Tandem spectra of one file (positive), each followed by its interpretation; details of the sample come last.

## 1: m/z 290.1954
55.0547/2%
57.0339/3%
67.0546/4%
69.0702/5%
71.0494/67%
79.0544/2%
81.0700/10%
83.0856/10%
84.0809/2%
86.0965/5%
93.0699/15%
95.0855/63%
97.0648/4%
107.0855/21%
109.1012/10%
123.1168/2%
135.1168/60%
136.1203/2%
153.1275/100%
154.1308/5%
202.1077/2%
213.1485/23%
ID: Ion C14H28NO5+, likely [M+NH4]+ of C14H24O5; structure open. tR 4.6 min.
Fragment ions: m/z 67.0546 C5H7+ | m/z 69.0702 C5H9+ | m/z 71.0494 C4H7O+ | m/z 81.0700 C6H9+ | m/z 83.0856 C6H11+ | m/z 93.0699 C7H9+ | m/z 95.0855 C7H11+ | m/z 107.0855 C8H11+ | m/z 109.1012 C8H13+ | m/z 135.1168 C10H15+ | m/z 153.1275 C10H17O+ | m/z 213.1485 C12H21O3+ (C2H7NO2 lost)

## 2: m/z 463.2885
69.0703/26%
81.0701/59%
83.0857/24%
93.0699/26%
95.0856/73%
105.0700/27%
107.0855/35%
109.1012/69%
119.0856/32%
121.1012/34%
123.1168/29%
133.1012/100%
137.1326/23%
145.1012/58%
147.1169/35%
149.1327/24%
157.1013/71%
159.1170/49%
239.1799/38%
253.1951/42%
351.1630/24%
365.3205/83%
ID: Fragments with one fitting formula: 159.1170 C12H15+, 157.1013 C12H13+, 149.1327 C11H17+, 147.1169 C11H15+, 145.1012 C11H13+, 137.1326 C10H17+, 133.1012 C10H13+, 123.1168 C9H15+, 121.1012 C9H13+, 119.0856 C9H11+, 109.1012 C8H13+, 107.0855 C8H11+, 105.0700 C8H9+, 95.0856 C7H11+, 93.0699 C7H9+, 83.0857 C6H11+, 81.0701 C6H9+, 69.0703 C5H9+. tR 4.6 min.

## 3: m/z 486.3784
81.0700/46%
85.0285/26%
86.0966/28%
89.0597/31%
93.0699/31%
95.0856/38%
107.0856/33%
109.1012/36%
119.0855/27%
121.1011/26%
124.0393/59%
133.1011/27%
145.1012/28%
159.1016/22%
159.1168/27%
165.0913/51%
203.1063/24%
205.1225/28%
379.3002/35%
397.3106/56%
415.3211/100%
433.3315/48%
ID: Best ion formula, uncertain: C27H52NO6+. tR 4.6 min.
Fragment ions: m/z 81.0700 C6H9+ | m/z 85.0285 C4H5O2+ | m/z 86.0966 C5H12N+ | m/z 93.0699 C7H9+ | m/z 95.0856 C7H11+ | m/z 107.0856 C8H11+ | m/z 109.1012 C8H13+ | m/z 119.0855 C9H11+ | m/z 121.1011 C9H13+ | m/z 124.0393 C6H6NO2+ | m/z 133.1011 C10H13+ | m/z 145.1012 C11H13+ | m/z 159.1016 C8H15O3+ | m/z 159.1168 C12H15+ | m/z 165.0913 C10H13O2+ | m/z 203.1063 C13H15O2+ | m/z 205.1225 C13H17O2+ | m/z 397.3106 C27H41O2+ (H11NO4 lost) | m/z 415.3211 C27H43O3+ (H9NO3 lost) | m/z 433.3315 C27H45O4+ (2 H2O + NH3 lost)

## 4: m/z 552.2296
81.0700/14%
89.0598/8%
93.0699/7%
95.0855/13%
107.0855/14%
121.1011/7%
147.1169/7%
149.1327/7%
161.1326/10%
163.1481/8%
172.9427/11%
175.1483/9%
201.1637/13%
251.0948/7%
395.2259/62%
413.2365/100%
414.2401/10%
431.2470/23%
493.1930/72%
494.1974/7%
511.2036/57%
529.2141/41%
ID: Fragments with one fitting formula: 163.1481 C12H19+, 161.1326 C12H17+, 149.1327 C11H17+, 147.1169 C11H15+, 121.1011 C9H13+, 107.0855 C8H11+, 95.0855 C7H11+, 93.0699 C7H9+, 89.0598 C4H9O2+, 81.0700 C6H9+. tR 4.6 min.

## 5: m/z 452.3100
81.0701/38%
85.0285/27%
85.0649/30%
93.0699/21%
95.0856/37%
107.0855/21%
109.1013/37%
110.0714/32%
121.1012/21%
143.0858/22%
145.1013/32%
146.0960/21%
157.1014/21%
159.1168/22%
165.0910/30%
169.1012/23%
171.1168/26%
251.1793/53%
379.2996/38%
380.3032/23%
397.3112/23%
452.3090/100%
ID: Ion C24H42N3O5+, likely [M+H]+ of C24H41N3O5; structure open. A better scan would help confirm this. tR 4.6 min.
Fragment ions: m/z 81.0701 C6H9+ | m/z 85.0285 C4H5O2+ | m/z 85.0649 C5H9O+ | m/z 93.0699 C7H9+ | m/z 95.0856 C7H11+ | m/z 107.0855 C8H11+ | m/z 109.1013 C8H13+ | m/z 110.0714 C5H8N3+ | m/z 121.1012 C9H13+ | m/z 143.0858 C11H11+ | m/z 145.1013 C11H13+ | m/z 146.0960 C10H12N+ | m/z 157.1014 C12H13+ | m/z 159.1168 C12H15+ | m/z 165.0910 C10H13O2+ | m/z 169.1012 C13H13+ | m/z 171.1168 C13H15+ | m/z 380.3032 C22H40N2O3+• | m/z 452.3090 C24H42N3O5+ precursor

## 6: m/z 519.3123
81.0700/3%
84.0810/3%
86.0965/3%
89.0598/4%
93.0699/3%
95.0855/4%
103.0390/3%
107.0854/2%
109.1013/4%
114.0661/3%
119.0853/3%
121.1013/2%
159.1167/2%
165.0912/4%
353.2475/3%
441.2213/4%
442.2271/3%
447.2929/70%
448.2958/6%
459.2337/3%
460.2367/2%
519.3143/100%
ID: Ion C24H48NaO10+, likely [M+Na]+ of C24H48O10; structure open. A better scan would help confirm this. tR 4.6 min.
Fragment ions: m/z 81.0700 C6H9+ | m/z 89.0598 C4H9O2+ | m/z 93.0699 C7H9+ | m/z 95.0855 C7H11+ | m/z 109.1013 C8H13+ | m/z 165.0912 C10H13O2+ | m/z 519.3143 C24H48NaO10+ precursor
Chance of each structure for C24H48O10 [M+Na]+: CCCCCCCOCCOCCOCCOCCOCCOCCOCCOCCC(=O)O, p=0.20 | CCCCCCCCCCCC(=O)OCC(O)COCC(O)COCC(O)COCC(O)CO, p=0.03 | CCCCCCC(OCC(O)CO)C(O)C(O)C(CCCCCCCC(=O)O)OCC(O)CO, p=0.03 | something else, p=0.74

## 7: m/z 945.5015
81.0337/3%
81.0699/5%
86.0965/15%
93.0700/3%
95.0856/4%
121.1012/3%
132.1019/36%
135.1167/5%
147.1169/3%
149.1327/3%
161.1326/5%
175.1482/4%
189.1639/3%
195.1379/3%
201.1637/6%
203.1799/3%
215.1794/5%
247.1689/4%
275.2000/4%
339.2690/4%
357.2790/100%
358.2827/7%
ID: Fragments with one fitting formula: 132.1019 C6H14NO2+, 86.0965 C5H12N+. Often a marker: 86.0965 (leucine or isoleucine immonium); isomers are possible. tR 4.6 min.

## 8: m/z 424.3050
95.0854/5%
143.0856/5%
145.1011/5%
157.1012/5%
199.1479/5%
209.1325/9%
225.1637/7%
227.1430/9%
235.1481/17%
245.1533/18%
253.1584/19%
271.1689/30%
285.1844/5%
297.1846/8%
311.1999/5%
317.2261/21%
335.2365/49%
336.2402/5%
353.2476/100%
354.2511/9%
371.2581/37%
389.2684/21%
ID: [M+NH4]+ of C24H38O5; best candidate, uncertain: 7-Ketodeoxycholic acid, CC(CCC(=O)O)C1CCC2C3C(=O)CC4CC(O)CCC4(C)C3CC(O)C12C. Class: Steroids and steroid derivatives. tR 4.6 min.
Fragment ions: m/z 95.0854 C7H11+ | m/z 143.0856 C11H11+ | m/z 145.1011 C11H13+ | m/z 157.1012 C12H13+ | m/z 199.1479 C15H19+ | m/z 209.1325 C16H17+ | m/z 225.1637 C17H21+ | m/z 227.1430 C16H19O+ | m/z 311.1999 C21H27O2+ | m/z 335.2365 C24H31O+ (H11NO4 lost) | m/z 353.2476 C24H33O2+ (H9NO3 lost) | m/z 371.2581 C24H35O3+ (2 H2O + NH3 lost) | m/z 389.2684 C24H37O4+ (H2O + NH3 lost)
Chance of each structure for C24H38O5 [M+NH4]+: 7-Ketodeoxycholic acid, CC(CCC(=O)O)C1CCC2C3C(=O)CC4CC(O)CCC4(C)C3CC(O)C12C, p=0.67 | something else, p=0.33

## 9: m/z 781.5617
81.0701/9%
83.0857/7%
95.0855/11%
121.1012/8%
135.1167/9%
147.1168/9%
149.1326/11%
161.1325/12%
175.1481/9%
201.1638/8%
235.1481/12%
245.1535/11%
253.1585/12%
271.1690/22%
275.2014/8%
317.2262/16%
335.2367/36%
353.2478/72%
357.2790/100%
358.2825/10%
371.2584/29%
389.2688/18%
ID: Best ion formula, uncertain: C48H77O8+. Class: Steroids and steroid derivatives. tR 4.6 min.
Fragment ions: m/z 81.0701 C6H9+ | m/z 83.0857 C6H11+ | m/z 95.0855 C7H11+ | m/z 121.1012 C9H13+ | m/z 135.1167 C10H15+ | m/z 147.1168 C11H15+ | m/z 149.1326 C11H17+ | m/z 161.1325 C12H17+ | m/z 175.1481 C13H19+ | m/z 201.1638 C15H21+ | m/z 235.1481 C18H19+ | m/z 245.1535 C16H21O2+ | m/z 253.1585 C18H21O+ | m/z 271.1690 C18H23O2+ | m/z 275.2014 C18H27O2+ | m/z 317.2262 C24H29+ | m/z 335.2367 C24H31O+ | m/z 353.2478 C24H33O2+ | m/z 357.2790 C24H37O2+ | m/z 371.2584 C24H35O3+ | m/z 389.2688 C24H37O4+

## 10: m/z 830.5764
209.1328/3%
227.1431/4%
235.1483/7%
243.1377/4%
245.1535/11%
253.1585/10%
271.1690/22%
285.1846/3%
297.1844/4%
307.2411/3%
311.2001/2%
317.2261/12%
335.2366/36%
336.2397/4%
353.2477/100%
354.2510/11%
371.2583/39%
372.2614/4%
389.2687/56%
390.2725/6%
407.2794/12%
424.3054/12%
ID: Tentatively CC(CCC(=O)O)C1CCC2C3C(=O)C(O)C4CC(O)CCC4(C)C3CCC12C or a related isomer (C24H38O5, [2M+NH4]+). Class: Steroids and steroid derivatives. This ion alone may not settle the call. tR 4.6 min.
Fragment ions: m/z 227.1431 C16H19O+ | m/z 235.1483 C18H19+ | m/z 245.1535 C16H21O2+ | m/z 253.1585 C18H21O+ | m/z 271.1690 C18H23O2+ | m/z 317.2261 C24H29+ | m/z 335.2366 C24H31O+ | m/z 353.2477 C24H33O2+ | m/z 371.2583 C24H35O3+ | m/z 389.2687 C24H37O4+ | m/z 407.2794 C24H39O5+ | m/z 424.3054 C24H42NO5+

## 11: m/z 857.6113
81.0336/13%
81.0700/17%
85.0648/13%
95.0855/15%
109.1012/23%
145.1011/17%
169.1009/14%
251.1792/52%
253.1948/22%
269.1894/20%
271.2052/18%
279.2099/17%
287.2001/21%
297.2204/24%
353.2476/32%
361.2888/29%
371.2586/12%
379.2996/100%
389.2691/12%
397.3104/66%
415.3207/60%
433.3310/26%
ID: Fragments with one fitting formula: 169.1009 C13H13+, 145.1011 C11H13+, 109.1012 C8H13+, 95.0855 C7H11+, 85.0648 C5H9O+, 81.0700 C6H9+, 81.0336 C5H5O+. tR 4.6 min.

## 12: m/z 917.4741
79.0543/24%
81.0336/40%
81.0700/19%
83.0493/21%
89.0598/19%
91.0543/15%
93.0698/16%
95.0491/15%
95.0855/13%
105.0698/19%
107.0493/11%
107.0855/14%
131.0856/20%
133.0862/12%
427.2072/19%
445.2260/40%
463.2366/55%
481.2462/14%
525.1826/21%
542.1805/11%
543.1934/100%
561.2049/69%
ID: Fragments with one fitting formula: 133.0862 C6H13O3+, 131.0856 C10H11+, 107.0855 C8H11+, 107.0493 C7H7O+, 105.0698 C8H9+, 95.0855 C7H11+, 93.0698 C7H9+, 91.0543 C7H7+, 89.0598 C4H9O2+, 83.0493 C5H7O+, 81.0700 C6H9+, 81.0336 C5H5O+, 79.0543 C6H7+. Often a marker: 91.0543 (benzyl or tropylium), 89.0598 (polyethylene glycol unit); isomers are possible. tR 4.6 min.

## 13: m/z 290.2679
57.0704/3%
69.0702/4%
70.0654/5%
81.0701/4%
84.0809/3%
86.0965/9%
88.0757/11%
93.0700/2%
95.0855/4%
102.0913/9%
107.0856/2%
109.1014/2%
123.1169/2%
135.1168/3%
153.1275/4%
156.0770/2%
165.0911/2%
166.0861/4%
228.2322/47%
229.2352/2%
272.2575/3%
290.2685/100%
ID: [M+H]+ of C16H35NO3; probably 2-[decyl-[2-(2-hydroxyethoxy)ethyl]amino]ethanol, CCCCCCCCCCN(CCO)CCOCCO or a near isomer. tR 4.7 min.
Fragment ions: m/z 57.0704 C4H9+ | m/z 69.0702 C5H9+ | m/z 70.0654 C4H8N+ | m/z 81.0701 C6H9+ | m/z 84.0809 C5H10N+ | m/z 86.0965 C5H12N+ | m/z 88.0757 C4H10NO+ | m/z 93.0700 C7H9+ | m/z 95.0855 C7H11+ | m/z 102.0913 C5H12NO+ | m/z 107.0856 C8H11+ | m/z 109.1014 C8H13+ | m/z 123.1169 C9H15+ | m/z 135.1168 C10H15+ | m/z 153.1275 C10H17O+ | m/z 228.2322 C14H30NO+ (C2H6O2 lost) | m/z 272.2575 C16H34NO2+ (H2O lost) | m/z 290.2685 C16H36NO3+ precursor
Chance of each structure for C16H35NO3 [M+H]+: 2-[decyl-[2-(2-hydroxyethoxy)ethyl]amino]ethanol, CCCCCCCCCCN(CCO)CCOCCO, p=0.70 | something else, p=0.30

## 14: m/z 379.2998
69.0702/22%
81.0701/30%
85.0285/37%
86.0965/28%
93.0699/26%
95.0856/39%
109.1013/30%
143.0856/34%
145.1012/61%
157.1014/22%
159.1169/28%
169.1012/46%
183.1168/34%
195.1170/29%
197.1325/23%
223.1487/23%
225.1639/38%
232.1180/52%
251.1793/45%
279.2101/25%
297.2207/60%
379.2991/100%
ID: Fragments with one fitting formula: 169.1012 C13H13+, 159.1169 C12H15+, 157.1014 C12H13+, 145.1012 C11H13+, 143.0856 C11H11+, 109.1013 C8H13+, 95.0856 C7H11+, 93.0699 C7H9+, 86.0965 C5H12N+, 85.0285 C4H5O2+, 81.0701 C6H9+, 69.0702 C5H9+. Often a marker: 86.0965 (leucine or isoleucine immonium); isomers are possible. tR 4.7 min.

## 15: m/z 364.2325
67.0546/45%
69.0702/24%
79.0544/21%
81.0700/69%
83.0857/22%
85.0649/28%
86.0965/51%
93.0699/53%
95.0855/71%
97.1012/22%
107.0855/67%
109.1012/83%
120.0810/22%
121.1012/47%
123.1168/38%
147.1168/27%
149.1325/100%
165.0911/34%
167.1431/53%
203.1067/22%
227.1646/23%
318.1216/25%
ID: Best ion formula, uncertain: C17H34NO7+. tR 4.7 min.
Fragment ions: m/z 67.0546 C5H7+ | m/z 69.0702 C5H9+ | m/z 79.0544 C6H7+ | m/z 81.0700 C6H9+ | m/z 83.0857 C6H11+ | m/z 85.0649 C5H9O+ | m/z 93.0699 C7H9+ | m/z 95.0855 C7H11+ | m/z 97.1012 C7H13+ | m/z 107.0855 C8H11+ | m/z 109.1012 C8H13+ | m/z 121.1012 C9H13+ | m/z 123.1168 C9H15+ | m/z 147.1168 C11H15+ | m/z 149.1325 C11H17+ | m/z 165.0911 C10H13O2+ | m/z 167.1431 C11H19O+ | m/z 227.1646 C13H23O3+

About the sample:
Source: Homo sapiens
Instrument: Q Exactive
Study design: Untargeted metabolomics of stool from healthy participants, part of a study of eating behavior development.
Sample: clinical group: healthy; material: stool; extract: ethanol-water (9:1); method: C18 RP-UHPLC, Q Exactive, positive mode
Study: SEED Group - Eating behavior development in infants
Keywords: Metabolomics
